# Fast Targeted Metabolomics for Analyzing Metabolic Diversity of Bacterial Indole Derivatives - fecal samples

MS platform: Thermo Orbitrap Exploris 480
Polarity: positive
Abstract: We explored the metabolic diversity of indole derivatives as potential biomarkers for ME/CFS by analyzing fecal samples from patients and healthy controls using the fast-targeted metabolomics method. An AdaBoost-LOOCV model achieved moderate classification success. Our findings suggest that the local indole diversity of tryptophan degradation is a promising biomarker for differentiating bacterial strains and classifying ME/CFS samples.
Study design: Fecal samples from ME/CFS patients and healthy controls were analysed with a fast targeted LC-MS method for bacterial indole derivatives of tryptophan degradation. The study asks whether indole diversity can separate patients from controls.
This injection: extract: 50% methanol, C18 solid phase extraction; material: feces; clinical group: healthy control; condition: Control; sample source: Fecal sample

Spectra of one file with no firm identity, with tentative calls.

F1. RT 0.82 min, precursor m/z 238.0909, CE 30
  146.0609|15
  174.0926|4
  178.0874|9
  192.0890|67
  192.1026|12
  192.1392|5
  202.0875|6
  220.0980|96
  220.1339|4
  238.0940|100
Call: Tentative composition C11H13N2O4+. What was isolated is the M+1 isotope of that ion.

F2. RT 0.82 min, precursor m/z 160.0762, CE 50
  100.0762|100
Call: Composition C10H10NO+; not identified further.

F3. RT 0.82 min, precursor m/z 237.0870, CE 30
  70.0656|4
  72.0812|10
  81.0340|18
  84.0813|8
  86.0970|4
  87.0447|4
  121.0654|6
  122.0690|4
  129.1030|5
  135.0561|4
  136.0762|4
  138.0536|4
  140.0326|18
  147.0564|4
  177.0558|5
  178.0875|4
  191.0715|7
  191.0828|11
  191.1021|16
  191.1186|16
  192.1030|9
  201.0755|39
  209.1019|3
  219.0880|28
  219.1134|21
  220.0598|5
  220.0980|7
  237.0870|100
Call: Tentative composition C11H13N2O4+. A better scan would help confirm this.
